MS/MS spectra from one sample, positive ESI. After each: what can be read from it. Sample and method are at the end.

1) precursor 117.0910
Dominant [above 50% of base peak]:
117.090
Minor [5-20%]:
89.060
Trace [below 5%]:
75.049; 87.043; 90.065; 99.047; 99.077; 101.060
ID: Ion C6H13O2+, likely [M+H]+ of C6H12O2; structure open. Elutes at 3.4 min.
Ranked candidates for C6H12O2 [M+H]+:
- 37% hexanoate, CCCCCC(=O)O
- 7% 4-Methylvaleric acid, CC(C)CCC(=O)O
- 4% 2-Methylvaleric Acid, CCCC(C)C(=O)O
- 3% 2,2-dimethylbutyric acid, CCC(C)(C)C(=O)O
- 3% 2-ethylbutyric acid, CCC(CC)C(=O)O
- 46% something else
Annotated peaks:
- 87.043 = C4H7O2+ (C2H6 lost)
- 89.060 = C4H9O2+ (C2H4 lost)
- 101.060 = C5H9O2+ (CH4 lost)
- 117.090 = C6H13O2+ (precursor)

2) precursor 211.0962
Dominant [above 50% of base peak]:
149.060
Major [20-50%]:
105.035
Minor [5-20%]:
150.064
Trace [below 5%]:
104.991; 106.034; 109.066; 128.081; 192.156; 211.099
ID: [M+H]+ of C11H14O4, probably 2-(2-Hydroxyethoxy)ethyl benzoate, O=C(OCCOCCO)c1ccccc1. A better scan would help confirm this. Elutes at 3.5 min.
Ranked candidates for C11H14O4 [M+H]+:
- 76% 2-(2-Hydroxyethoxy)ethyl benzoate, O=C(OCCOCCO)c1ccccc1
- 24% something else
Annotated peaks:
- 105.035 = C7H5O+ benzoyl
- 149.060 = C9H9O2+ (piece *CCOC(=O)c1ccccc1)

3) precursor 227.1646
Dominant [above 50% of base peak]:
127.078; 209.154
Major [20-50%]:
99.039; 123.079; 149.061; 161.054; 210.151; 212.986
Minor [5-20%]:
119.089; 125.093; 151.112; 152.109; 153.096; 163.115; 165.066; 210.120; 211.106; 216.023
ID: Tentative composition C13H23O3+. A better scan would help confirm this. Much of the strong signal is not assigned to this ion. Elutes at 3.5 min.

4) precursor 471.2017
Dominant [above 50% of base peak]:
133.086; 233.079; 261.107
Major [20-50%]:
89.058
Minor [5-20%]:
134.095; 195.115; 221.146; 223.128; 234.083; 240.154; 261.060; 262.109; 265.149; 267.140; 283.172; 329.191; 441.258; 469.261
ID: Ion C24H32NaO8+, likely [M+Na]+ of C24H32O8; structure open. A better scan would help confirm this. Elutes at 3.4 min.
Annotated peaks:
- 133.086 = C6H13O3+
- 223.128 = C11H20NaO3+
- 261.107 = C13H18NaO4+
- 267.140 = C18H19O2+
- 283.172 = C19H23O2+ (C5H9NaO6 lost)

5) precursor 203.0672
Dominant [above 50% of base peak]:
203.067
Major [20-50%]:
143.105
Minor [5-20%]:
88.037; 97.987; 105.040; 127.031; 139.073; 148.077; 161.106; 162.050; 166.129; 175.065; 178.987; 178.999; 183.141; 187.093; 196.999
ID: Tentative composition C10H12NaO3+. This ion alone may not settle the call. Much of the strong signal is not assigned to this ion. Elutes at 3.4 min.

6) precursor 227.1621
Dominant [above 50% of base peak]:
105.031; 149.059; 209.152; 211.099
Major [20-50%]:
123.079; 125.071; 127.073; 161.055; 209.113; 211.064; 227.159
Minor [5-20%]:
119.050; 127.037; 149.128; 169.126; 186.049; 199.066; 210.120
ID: Tentative composition C13H23O3+. A better scan would help confirm this. Much of the strong signal is not assigned to this ion. Elutes at 3.4 min.

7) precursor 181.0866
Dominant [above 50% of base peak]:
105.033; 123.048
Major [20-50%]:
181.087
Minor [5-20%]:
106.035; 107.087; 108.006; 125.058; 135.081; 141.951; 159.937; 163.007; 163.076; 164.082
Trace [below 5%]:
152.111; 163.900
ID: Ion C10H13O3+, likely [M+H]+ of C10H12O3; structure open. A better scan would help confirm this. Elutes at 3.5 min.
Ranked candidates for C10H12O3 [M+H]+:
- 10% 2-hydroxypropyl benzoate, CC(O)COC(=O)c1ccccc1
- 6% 3-hydroxypropyl benzoate, O=C(OCCCO)c1ccccc1
- 84% something else
Annotated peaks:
- 105.033 = C7H5O+ (C3H8O2 lost)
- 107.087 = C8H11+ (C2H2O3 lost)
- 135.081 = C9H11O+ (CH2O2 lost)
- 163.076 = C10H11O2+ (H2O lost)
- 181.087 = C10H13O3+ (precursor)

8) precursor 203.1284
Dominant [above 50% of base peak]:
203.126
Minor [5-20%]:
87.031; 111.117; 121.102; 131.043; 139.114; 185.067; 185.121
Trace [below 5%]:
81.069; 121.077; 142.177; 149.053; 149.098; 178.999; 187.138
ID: Ion C10H19O4+, likely [M+H]+ of C10H18O4; structure open. Elutes at 3.5 min.

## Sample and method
Species: Homo sapiens
Acquired on: maXis
Clinical group: deceased
Material: skin swab
Extract: 80% methanol
Method: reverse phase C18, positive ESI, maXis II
Treatment: decomposition of donor body outdoors
Data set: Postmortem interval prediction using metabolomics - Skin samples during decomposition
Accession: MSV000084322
